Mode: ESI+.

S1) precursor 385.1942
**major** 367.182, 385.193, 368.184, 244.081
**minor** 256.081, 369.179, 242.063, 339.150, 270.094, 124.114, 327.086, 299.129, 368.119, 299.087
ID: Candidate ion formulas, none certain: C22H29N2O2S+ 0.19. tR 3.6 min.

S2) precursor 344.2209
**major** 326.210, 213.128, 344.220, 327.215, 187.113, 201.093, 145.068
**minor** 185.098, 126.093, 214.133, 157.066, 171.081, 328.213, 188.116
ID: Tentatively Hydroxybutorphanol, Oc1ccc2c(c1)C13CCCCC1(O)C(C2)N(CC1CC(O)C1)CC3 (C21H29NO3, [M+H]+). Class: Phenanthrenes and derivatives. tR 2.7 min.
Chance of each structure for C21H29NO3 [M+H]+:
Hydroxybutorphanol, Oc1ccc2c(c1)C13CCCCC1(O)C(C2)N(CC1CC(O)C1)CC3: 0.54
Oc1ccc2c(c1)C13CCCCC1(O)C(O)(C2)N(CC1CCC1)CC3: 0.07
not listed: 0.39
Fragment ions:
157.066: C11H9O+ (loss of C10H21NO2)
187.113: C13H15O+ (loss of C8H15NO2)
201.093: C13H13O2+ (loss of C8H17NO)
213.128: C15H17O+ (loss of C6H13NO2)
326.210: C21H28NO2+ (loss of H2O)
344.220: precursor

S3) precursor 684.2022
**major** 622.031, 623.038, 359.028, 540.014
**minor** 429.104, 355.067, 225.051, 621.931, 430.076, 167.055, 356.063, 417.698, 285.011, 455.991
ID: Reads as siloxane background ion. This scan alone may not settle the call. tR 1.6 min.

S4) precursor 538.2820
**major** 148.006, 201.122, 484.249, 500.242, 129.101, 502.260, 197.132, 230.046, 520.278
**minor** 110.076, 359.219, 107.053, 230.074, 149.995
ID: [M+Na]+ of C26H45NO7S; probably Taurocholic acid, CC(CCC(=O)NCCS(=O)(=O)O)C1CCC2C3C(O)CC4CC(O)CCC4(C)C3CC(O)C12C or a near isomer. Class: Steroids and steroid derivatives. This scan alone may not settle the call. tR 4.0 min.
Chance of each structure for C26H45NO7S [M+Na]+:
Taurocholic acid, CC(CCC(=O)NCCS(=O)(=O)O)C1CCC2C3C(O)CC4CC(O)CCC4(C)C3CC(O)C12C: 0.25
CC(CCC(=O)NCCS(=O)(=O)O)C1CCC2C3(O)CCC4CC(O)CCC4(C)C3CC(O)C12C: 0.08
CC(CCC(=O)NCCS(=O)(=O)O)C1CCC2C3CC(O)C4CC(O)CCC4(C)C3CC(O)C12C: 0.06
CC(CCC(=O)NCCS(=O)(=O)O)C1CCC2C3C(O)CC4CC(O)CCC4(C)C3(O)CCC12C: 0.05
CC(CCC(=O)NCCS(=O)(=O)O)C1CCC2C3C(O)CC4CC(O)CCC4(C)C3C(O)CC12C: 0.05
not listed: 0.51
Fragment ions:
107.053: C4H11OS+
148.006: C4H6NO3S+
359.219: C20H32NaO4+ (loss of C6H13NO3S)

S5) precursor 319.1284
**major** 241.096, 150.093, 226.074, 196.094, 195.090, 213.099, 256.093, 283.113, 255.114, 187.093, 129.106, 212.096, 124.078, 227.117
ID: Tentative composition C16H19N2O5+. Another ion of the same compound would help confirm this. tR 3.3 min.

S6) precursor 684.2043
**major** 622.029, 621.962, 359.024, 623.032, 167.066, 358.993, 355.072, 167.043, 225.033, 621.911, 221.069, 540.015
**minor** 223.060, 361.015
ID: Reads as siloxane background ion. This scan alone may not settle the call. tR 0.2 min.

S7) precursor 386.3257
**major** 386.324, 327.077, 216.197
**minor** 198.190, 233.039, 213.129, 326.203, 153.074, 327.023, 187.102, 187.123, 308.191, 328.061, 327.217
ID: Tentative composition C22H44NO4+. tR 4.3 min.

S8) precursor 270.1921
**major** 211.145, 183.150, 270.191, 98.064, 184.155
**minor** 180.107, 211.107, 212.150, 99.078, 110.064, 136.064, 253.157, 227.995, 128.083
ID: Likely formula C12H23N5O2 ([M+H]+, ion C12H24N5O2+). Class: Carboxylic acids and derivatives. tR 0.9 min.
Chance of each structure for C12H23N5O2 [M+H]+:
cyclo(L-Leu-Arg), CC(C)CC1NC(=O)C(CCCNC(=N)N)NC1=O: 0.45
CCC(C)C1NC(=O)C(CCCNC(=N)N)NC1=O (in silico): 0.08
not listed: 0.47
Fragment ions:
183.150: C10H19N2O+ (loss of C2H5N3O)
211.145: C11H19N2O2+ (loss of CH5N3)
270.191: precursor

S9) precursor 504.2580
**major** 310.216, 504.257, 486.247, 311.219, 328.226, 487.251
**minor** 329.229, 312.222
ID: Likely formula C27H37NO8 ([M+H]+, ion C27H38NO8+). tR 2.9 min.
Fragment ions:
310.216: C21H28NO+ (loss of C6H10O7)
328.226: C21H30NO2+ (loss of C6H8O6)
486.247: C27H36NO7+ (loss of H2O)
504.257: precursor

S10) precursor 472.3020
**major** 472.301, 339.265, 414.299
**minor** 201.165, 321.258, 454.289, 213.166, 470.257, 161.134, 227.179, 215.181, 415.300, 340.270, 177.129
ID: [M+Na]+ of C26H43NO5; probably Glycoursodeoxycholic acid, CC(CCC(=O)NCC(=O)O)C1CCC2C3C(O)CC4CC(O)CCC4(C)C3CCC12C or a near isomer. Class: Steroids and steroid derivatives. tR 5.0 min.
Chance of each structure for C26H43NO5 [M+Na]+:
Glycohyodeoxycholic acid, CC(CCC(=O)NCC(=O)O)C1CCC2C3CC(O)C4CC(O)CCC4(C)C3CCC12C: 0.09
Glycoursodeoxycholic acid, CC(CCC(=O)NCC(=O)O)C1CCC2C3C(O)CC4CC(O)CCC4(C)C3CCC12C: 0.04
not listed: 0.87
Fragment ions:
161.134: C12H17+
177.129: C12H17O+
201.165: C15H21+
213.166: C16H21+
215.181: C16H23+
339.265: C22H36NaO+ (loss of C4H7NO4)
472.301: precursor

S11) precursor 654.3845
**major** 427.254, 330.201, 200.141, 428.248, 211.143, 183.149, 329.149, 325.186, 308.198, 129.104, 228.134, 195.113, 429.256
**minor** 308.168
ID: Tentatively CCC(C)C(NC(=O)C(N)CC(N)=O)C(=O)N1CCCC1C(=O)N1CCCC1C(=O)NC(CC(C)C)C(=O)NC(C(=O)O)C(C)O or a related isomer (C30H51N7O9, [M+H]+). This scan alone may not settle the call. tR 3.2 min.
Chance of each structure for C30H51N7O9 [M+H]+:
CCC(C)C(NC(=O)C(N)CC(N)=O)C(=O)N1CCCC1C(=O)N1CCCC1C(=O)NC(CC(C)C)C(=O)NC(C(=O)O)C(C)O: 0.27
CC(C)CC(NC(=O)C1CCCN1C(=O)C1CCCN1C(=O)C(CC(C)C)NC(=O)C(N)CC(N)=O)C(=O)NC(C(=O)O)C(C)O: 0.04
not listed: 0.69
Fragment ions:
183.149: C10H19N2O+
195.113: C10H15N2O2+
211.143: C11H19N2O2+
228.134: C10H18N3O3+
308.168: C9H22N7O5+
308.198: C16H26N3O3+

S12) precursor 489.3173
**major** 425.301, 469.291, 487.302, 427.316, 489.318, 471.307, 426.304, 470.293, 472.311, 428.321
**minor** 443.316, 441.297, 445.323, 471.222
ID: Likely formula C27H46O6 ([M+Na]+, ion C27H46NaO6+). tR 5.2 min.

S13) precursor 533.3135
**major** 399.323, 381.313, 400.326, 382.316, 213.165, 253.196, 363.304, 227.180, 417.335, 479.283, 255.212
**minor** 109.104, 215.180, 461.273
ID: Ion formula C27H49O8S+; adduct and structure open. Some main peaks are unassigned, so the spectrum may be mixed. tR 4.9 min.

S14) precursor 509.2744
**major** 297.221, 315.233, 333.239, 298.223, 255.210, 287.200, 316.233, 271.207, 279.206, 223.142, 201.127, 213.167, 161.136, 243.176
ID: Tentative composition C27H41O9+. Another ion of the same compound would help confirm this. Some main peaks are unassigned, so the spectrum may be mixed. tR 3.7 min.

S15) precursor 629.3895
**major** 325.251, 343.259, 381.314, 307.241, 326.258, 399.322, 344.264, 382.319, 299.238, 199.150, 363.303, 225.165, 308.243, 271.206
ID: Ion formula C33H57O11+; adduct and structure open. This scan alone may not settle the call. tR 4.7 min.

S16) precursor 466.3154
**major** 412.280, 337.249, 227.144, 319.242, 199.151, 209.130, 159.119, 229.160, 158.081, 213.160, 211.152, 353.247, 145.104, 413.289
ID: Ion formula C26H44NO6+; adduct and structure open. This scan alone may not settle the call. tR 4.1 min.

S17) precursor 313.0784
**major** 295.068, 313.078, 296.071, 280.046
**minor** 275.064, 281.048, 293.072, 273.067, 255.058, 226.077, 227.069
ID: [M+H]+ of C14H11F3N2O3, probably 5-Hydroxyflunixin, Cc1c(Nc2ncc(O)cc2C(=O)O)cccc1C(F)(F)F. Class: Benzene and substituted derivatives. tR 4.5 min.
Chance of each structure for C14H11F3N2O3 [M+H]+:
5-Hydroxyflunixin, Cc1c(Nc2ncc(O)cc2C(=O)O)cccc1C(F)(F)F: 0.90
not listed: 0.10
Fragment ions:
295.068: C14H10F3N2O2+ (loss of H2O)
313.078: precursor

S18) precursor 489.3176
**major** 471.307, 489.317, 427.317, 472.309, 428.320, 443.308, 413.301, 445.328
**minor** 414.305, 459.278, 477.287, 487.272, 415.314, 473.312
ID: Likely formula C27H46O6 ([M+Na]+, ion C27H46NaO6+). Class: Steroids and steroid derivatives. tR 5.2 min.
Chance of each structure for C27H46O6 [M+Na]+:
CC(CCC(O)C(C)C(=O)O)C1CCC2C3C(O)CC4CC(O)CCC4(C)C3CC(O)C12C: 0.07
CC(CCCC(C)(O)C(=O)O)C1CCC2C3C(O)CC4CC(O)CCC4(C)C3CC(O)C12C: 0.05
not listed: 0.88
Fragment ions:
413.301: C25H42NaO3+ (loss of C2H4O3)
427.317: C26H44NaO3+ (loss of CH2O3)
445.328: C26H46NaO4+ (loss of CO2)
471.307: C27H44NaO5+ (loss of H2O)
489.317: precursor

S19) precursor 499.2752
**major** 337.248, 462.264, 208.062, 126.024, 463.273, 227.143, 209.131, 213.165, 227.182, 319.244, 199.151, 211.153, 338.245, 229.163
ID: Tentative composition C26H43O7S+. Another ion of the same compound would help confirm this. tR 3.9 min.

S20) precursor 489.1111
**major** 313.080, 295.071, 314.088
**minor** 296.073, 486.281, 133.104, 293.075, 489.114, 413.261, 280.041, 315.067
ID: Tentative composition C20H20F3N2O9+. Class: Organooxygen compounds. tR 4.1 min.
Chance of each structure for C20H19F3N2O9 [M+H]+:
Cc1c(Nc2ncc(O)cc2C(=O)OC2OC(C(=O)O)C(O)C(O)C2O)cccc1C(F)(F)F: 0.14
not listed: 0.86
Fragment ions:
313.080: C14H12F3N2O3+ (loss of C6H8O6)
489.114: precursor

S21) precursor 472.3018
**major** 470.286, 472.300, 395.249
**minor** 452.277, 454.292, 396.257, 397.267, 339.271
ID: Ion formula C26H43NNaO5+; adduct and structure open. tR 5.1 min.

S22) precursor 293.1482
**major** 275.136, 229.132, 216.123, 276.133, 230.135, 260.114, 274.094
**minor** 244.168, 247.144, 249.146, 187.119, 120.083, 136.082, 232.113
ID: Tentative composition C15H21N2O4+. This spectrum alone may not be enough to confirm it. tR 2.4 min.

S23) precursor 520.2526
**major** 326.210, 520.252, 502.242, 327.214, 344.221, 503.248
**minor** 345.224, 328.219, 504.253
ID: Likely formula C27H37NO9 ([M+H]+, ion C27H38NO9+). tR 2.7 min.
Fragment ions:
326.210: C21H28NO2+ (loss of C6H10O7)
344.221: C21H30NO3+ (loss of C6H8O6)
502.242: C27H36NO8+ (loss of H2O)
520.252: precursor

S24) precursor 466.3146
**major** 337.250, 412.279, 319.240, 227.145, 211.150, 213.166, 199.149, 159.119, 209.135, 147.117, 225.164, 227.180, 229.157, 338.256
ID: [M+H]+ of C26H43NO6, probably glycocholic acid, CC(CCC(=O)NCC(=O)O)C1CCC2C3C(O)CC4CC(O)CCC4(C)C3CC(O)C12C. tR 4.0 min.

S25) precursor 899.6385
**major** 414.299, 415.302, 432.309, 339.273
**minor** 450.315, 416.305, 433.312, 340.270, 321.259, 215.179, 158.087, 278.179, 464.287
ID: Ion formula C52H87N2O10+; adduct and structure open. This scan alone may not settle the call. tR 4.8 min.
Chance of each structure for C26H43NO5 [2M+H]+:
Glycoursodeoxycholic acid, CC(CCC(=O)NCC(=O)O)C1CCC2C3C(O)CC4CC(O)CCC4(C)C3CCC12C: 0.30
glycodeoxycholic acid, CC(CCC(=O)NCC(=O)O)C1CCC2C3CCC4CC(O)CCC4(C)C3CC(O)C12C: 0.05
Glycohyodeoxycholic acid, CC(CCC(=O)NCC(=O)O)C1CCC2C3CC(O)C4CC(O)CCC4(C)C3CCC12C: 0.05
not listed: 0.60
Fragment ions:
414.299: C26H40NO3+
432.309: C26H42NO4+
450.315: C33H40N+

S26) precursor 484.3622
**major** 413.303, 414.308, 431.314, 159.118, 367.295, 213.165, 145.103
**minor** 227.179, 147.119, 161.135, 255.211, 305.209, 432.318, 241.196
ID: Likely formula C27H46O6 ([M+NH4]+, ion C27H50NO6+). Class: Steroids and steroid derivatives. This scan alone may not settle the call. tR 5.3 min.
Chance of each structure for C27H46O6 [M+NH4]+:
CC(CCCC(CO)C(=O)O)C1CCC2C3C(O)CC4CC(O)CCC4(C)C3CC(O)C12C: 0.14
CC(CCC(O)C(C)C(=O)O)C1CCC2C3C(O)CC4CC(O)CCC4(C)C3CC(O)C12C: 0.10
CCC1C(O)C2C(CC(O)C3(C)C(C(C)CC(CO)C(=O)O)CCC23)C2(C)CCC(O)CC12: 0.08
CC(CCC(O)C(C)C1CCC2C3C(O)CC4CC(O)CCC4(C)C3CC(O)C12C)C(=O)O: 0.05
COCCOC(=O)CCC(C)C1CCC2C3C(O)CC4CC(O)CCC4(C)C3CC(O)C12C: 0.05
not listed: 0.58
Fragment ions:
159.118: C12H15+
213.165: C16H21+
227.179: C17H23+
241.196: C18H25+
255.211: C19H27+
413.303: C27H41O3+ (loss of H9NO3)
431.314: C27H43O4+ (loss of 2 H2O + NH3)

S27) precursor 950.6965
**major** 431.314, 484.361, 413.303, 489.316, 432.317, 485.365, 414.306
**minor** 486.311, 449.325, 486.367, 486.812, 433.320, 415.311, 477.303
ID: Likely formula C27H46O6 ([2M+NH4]+, ion C54H96NO12+). Another ion of the same compound would help confirm this. tR 5.2 min.
Fragment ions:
413.303: C27H41O3+
431.314: C27H43O4+
449.325: C27H45O5+
489.316: C36H41O+

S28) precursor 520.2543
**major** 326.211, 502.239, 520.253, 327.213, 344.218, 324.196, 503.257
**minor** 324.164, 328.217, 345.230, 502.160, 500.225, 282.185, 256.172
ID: Likely formula C27H37NO9 ([M+H]+, ion C27H38NO9+). tR 2.6 min.
Fragment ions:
282.185: C19H24NO+
324.164: C13H26NO8+ (loss of C14H12O)
324.196: C21H26NO2+ (loss of C6H12O7)
326.211: C21H28NO2+ (loss of C6H10O7)
520.253: precursor

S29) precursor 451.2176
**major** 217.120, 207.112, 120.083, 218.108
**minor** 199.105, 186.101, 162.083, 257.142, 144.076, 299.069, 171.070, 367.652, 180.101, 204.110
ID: Likely formula C21H30N4O7 ([M+H]+, ion C21H31N4O7+). Class: Polypeptides. This scan alone may not settle the call. tR 2.6 min.
Chance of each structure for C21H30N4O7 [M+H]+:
CC(O)C(NC(=O)C1CCCN1C(=O)C(Cc1ccccc1)NC(=O)C(N)CO)C(=O)O (in silico): 0.17
not listed: 0.83
Fragment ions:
144.076: C5H10N3O2+
186.101: C11H12N3+
199.105: C4H15N4O5+
207.112: C11H15N2O2+
217.120: C9H17N2O4+

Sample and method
Source given for the study: animalia
Acquired on: maXis
Preparation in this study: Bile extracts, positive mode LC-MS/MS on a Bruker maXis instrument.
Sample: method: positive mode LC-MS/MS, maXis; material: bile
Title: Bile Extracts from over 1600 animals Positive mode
